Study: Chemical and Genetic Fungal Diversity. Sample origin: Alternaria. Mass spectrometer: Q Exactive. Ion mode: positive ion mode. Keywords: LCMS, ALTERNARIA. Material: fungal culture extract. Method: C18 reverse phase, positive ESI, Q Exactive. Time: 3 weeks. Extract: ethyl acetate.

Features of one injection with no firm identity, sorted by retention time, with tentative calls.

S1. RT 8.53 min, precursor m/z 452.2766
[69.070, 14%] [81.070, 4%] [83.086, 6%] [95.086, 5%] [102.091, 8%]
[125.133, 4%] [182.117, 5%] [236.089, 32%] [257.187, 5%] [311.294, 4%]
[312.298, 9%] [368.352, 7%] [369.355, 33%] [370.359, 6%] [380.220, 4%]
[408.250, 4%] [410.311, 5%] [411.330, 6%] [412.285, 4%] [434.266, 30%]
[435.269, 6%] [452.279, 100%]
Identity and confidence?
Tentative composition C26H39NNaO4+. A better scan would help confirm this.

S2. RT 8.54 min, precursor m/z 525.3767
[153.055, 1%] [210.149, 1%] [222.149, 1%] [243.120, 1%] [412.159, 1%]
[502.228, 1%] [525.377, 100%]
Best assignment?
Tentative composition C28H54NaO7+. Another ion of the same compound would help confirm this.

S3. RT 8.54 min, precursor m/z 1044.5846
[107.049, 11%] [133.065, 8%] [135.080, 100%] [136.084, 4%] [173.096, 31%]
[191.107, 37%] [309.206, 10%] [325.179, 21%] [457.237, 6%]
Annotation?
Fragment formulas: 191.107 C12H15O2+, 135.080 C9H11O+. Ion C63H82NO12+, likely [M+NH4]+ of C63H78O12; structure open.

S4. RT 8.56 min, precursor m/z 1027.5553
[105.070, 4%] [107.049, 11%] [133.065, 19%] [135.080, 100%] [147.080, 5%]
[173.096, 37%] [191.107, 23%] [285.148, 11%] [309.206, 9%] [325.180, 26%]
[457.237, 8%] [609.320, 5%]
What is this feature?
Main product ions: 325.180 C21H25O3+, 173.096 C12H13O+, 135.080 C9H11O+. Tentative composition C63H79O12+.

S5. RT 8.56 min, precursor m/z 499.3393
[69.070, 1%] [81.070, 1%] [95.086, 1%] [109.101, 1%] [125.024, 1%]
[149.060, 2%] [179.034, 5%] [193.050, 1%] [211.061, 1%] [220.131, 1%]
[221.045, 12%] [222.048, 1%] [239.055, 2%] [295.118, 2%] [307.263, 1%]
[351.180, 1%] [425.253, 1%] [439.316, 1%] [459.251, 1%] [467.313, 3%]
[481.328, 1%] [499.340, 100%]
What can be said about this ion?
Assigned ions: 467.313 C28H44NaO4+, 179.034 C9H7O4+. Tentative composition C29H48NaO5+.

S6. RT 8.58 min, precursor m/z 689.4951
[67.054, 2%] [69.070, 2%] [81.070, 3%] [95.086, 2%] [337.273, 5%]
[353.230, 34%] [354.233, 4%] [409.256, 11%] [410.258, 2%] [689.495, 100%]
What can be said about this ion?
Tentative composition C39H70NaO8+. Another ion of the same compound would help confirm this.

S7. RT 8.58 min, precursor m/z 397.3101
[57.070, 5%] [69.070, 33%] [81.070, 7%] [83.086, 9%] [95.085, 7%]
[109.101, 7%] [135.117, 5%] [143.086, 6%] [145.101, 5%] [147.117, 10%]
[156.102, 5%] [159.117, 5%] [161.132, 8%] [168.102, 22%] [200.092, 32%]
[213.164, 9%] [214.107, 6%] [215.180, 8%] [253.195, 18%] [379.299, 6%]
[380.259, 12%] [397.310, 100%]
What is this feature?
Mass differences fit H2O to 379.299. Low-mass fragments fit 147.117 C11H15+, 83.086 C6H11+, 69.070 C5H9+.

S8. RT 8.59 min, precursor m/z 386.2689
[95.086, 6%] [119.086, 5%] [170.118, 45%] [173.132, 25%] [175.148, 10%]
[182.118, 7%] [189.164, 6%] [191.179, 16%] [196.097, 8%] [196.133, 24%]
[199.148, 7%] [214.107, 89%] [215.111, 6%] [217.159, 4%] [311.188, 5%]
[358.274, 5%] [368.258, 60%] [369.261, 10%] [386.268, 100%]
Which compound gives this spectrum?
Assigned ions: 368.258 C24H34NO2+, 170.118 C9H16NO2+. Ion C24H36NO3+, likely [M+H]+ of C24H35NO3; structure open.

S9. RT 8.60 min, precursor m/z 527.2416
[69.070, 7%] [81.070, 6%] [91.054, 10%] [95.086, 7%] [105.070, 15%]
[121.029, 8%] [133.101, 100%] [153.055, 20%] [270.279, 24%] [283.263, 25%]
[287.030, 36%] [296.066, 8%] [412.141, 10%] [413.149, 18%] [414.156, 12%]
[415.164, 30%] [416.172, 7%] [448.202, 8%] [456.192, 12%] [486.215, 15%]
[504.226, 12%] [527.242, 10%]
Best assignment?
Low-mass fragments fit 153.055 C8H9O3+, 133.101 C10H13+, 105.070 C8H9+.

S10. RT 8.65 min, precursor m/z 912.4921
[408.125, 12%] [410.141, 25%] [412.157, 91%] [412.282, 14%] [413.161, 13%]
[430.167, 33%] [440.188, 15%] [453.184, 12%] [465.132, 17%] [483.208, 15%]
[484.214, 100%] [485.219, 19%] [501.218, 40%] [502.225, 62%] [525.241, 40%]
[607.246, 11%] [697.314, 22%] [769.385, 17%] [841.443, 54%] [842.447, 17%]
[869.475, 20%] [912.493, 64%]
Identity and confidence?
No annotation.

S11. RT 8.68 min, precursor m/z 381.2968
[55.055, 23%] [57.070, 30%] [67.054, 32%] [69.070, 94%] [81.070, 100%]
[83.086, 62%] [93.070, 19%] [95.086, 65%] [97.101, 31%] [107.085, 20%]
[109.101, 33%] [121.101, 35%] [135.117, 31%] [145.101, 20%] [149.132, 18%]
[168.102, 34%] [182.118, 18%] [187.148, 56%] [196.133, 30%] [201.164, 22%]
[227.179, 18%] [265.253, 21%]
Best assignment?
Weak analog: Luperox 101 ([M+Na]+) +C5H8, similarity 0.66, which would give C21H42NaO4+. Low-mass fragments fit 95.086 C7H11+, 81.070 C6H9+, 69.070 C5H9+.

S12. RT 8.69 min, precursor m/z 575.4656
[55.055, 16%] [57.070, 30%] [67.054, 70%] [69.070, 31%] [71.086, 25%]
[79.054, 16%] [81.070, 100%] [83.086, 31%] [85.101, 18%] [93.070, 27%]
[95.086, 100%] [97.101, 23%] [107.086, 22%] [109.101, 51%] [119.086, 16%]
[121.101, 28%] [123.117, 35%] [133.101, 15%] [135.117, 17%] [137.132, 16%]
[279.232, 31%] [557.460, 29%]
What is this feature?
Fragment formulas: 95.086 C7H11+, 81.070 C6H9+. Tentative composition C36H63O5+.

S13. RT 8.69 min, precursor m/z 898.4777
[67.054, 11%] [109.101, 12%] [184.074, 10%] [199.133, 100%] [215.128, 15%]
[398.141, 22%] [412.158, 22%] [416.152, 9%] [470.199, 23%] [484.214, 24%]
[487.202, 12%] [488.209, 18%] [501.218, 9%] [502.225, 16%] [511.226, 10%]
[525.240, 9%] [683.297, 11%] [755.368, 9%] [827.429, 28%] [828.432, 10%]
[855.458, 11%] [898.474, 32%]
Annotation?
Low-mass fragments fit 109.101 C8H13+, 67.054 C5H7+.

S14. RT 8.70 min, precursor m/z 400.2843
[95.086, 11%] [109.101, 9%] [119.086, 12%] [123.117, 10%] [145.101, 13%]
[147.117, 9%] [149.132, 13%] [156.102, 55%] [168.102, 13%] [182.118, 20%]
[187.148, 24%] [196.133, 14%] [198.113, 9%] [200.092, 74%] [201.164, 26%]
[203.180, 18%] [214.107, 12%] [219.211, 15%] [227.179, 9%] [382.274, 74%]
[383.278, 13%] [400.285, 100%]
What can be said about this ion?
Ion C25H38NO3+, likely [M+H]+ of C25H37NO3; structure open.
Chance of each structure for C25H37NO3 [M+H]+: CC=C(C)C1C(C)=CC2CCCC(C)C2C1C(=O)C1=C(O)C(C(C)C)N(C)C1=O (0.42); CC=C(C)C1C(C)=CC2CCCC(C)C2C1C(O)=C1C(=O)NC(C(C)CC)C1=O (in silico) (0.04); something else (0.54)

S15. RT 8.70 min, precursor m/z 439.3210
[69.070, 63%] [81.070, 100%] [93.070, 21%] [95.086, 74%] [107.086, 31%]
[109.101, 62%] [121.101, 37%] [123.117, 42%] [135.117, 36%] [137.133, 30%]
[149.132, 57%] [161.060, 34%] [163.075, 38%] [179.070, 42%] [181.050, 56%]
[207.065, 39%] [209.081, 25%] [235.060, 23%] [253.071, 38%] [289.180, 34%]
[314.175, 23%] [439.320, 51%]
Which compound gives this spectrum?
Tentative composition C29H43O3+.
Chance of each structure for C29H42O3 [M+H]+: CC(C)=CCCC(C)=CCCC(C)=CCCC1(C)CC(=O)c2c(C)c(O)c(C)c(C)c2O1 (0.14); CC(=O)Oc1cc(C)c2c(c1)CCC(C)(CCC=C(C)CCC=C(C)CCC=C(C)C)O2 (0.07); CC(C)=CCCC(C)=CCCC(C)=CCCC1(C)CCc2cc(OC=O)c(C)c(C)c2O1 (0.03); something else (0.76)

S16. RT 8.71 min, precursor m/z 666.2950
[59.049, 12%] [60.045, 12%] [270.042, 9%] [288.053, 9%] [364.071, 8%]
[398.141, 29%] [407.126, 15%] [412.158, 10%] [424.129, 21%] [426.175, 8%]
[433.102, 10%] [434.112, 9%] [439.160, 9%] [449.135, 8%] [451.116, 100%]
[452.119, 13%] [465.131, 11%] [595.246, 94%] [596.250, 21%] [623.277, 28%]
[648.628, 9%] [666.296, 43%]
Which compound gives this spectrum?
Low-mass fragments fit 60.045 C2H6NO+, 59.049 C3H7O+.

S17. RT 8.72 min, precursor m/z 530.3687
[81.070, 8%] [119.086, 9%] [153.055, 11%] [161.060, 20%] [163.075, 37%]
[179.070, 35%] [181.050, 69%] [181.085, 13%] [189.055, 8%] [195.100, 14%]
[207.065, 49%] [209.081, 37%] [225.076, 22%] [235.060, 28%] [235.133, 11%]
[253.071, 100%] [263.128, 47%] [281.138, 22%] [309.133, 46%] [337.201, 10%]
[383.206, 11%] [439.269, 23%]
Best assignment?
Fragments: 253.071 C12H13O6+, 181.050 C9H9O4+. Ion C28H52NO8+, likely [M+NH4]+ of C28H48O8; structure open.

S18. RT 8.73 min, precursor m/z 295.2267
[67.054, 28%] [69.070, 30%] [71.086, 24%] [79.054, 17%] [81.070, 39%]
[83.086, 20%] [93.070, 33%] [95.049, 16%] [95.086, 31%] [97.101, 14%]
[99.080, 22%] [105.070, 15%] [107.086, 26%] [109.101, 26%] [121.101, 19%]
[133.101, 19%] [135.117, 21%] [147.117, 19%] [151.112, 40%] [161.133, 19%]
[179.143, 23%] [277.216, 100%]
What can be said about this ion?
Assigned ions: 277.216 C18H29O2+, 151.112 C10H15O+, 95.086 C7H11+, 93.070 C7H9+, 81.070 C6H9+, 69.070 C5H9+. Tentatively the lipid FA 18:3;O (C18H30O3, [M+H]+).

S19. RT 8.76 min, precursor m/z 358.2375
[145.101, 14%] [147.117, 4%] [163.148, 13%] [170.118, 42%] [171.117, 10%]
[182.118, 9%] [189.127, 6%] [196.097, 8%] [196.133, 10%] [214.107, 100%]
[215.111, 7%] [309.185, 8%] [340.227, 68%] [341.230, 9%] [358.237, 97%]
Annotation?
Mass differences fit H2O to 340.227. Low-mass fragments fit 170.118 C9H16NO2+, 163.148 C12H19+, 145.101 C11H13+.

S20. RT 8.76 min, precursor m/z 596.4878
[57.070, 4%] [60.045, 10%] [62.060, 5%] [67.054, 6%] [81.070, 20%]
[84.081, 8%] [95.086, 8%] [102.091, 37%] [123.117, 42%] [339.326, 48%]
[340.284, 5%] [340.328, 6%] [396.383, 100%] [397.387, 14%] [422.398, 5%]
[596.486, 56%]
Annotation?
Fragment formulas: 396.383 C25H50NO2+, 339.326 C22H43O2+, 123.117 C9H15+. Ion C35H66NO6+, likely [M+H]+ of C35H65NO6; structure open. Likely class: Fatty Acyls.
Chance of each structure for C35H65NO6 [M+H]+: CCCCCCCCCCCCCCCCCCCC(=O)OCCN1C(C)(C)CC(OC(=O)CCC(=O)O)CC1(C)C (in silico) (0.15); something else (0.85)

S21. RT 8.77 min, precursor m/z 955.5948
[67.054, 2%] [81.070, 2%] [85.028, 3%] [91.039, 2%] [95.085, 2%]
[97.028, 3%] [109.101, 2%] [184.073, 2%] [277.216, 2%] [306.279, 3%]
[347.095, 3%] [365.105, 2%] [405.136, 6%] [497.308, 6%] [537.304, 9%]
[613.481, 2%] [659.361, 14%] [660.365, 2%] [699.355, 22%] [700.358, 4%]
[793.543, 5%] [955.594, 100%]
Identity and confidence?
Mass differences fit C6H10O5 to 793.543. Low-mass fragments fit 97.028 C5H5O2+, 91.039 C3H7O3+, 85.028 C4H5O2+.

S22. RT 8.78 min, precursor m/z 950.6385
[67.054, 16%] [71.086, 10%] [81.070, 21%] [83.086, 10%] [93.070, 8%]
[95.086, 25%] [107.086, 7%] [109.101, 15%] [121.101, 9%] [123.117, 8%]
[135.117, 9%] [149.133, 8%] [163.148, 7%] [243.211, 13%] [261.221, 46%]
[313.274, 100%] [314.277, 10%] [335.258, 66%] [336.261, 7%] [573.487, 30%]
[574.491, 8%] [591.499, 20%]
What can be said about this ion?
Low-mass fragments fit 95.086 C7H11+, 81.070 C6H9+, 67.054 C5H7+.
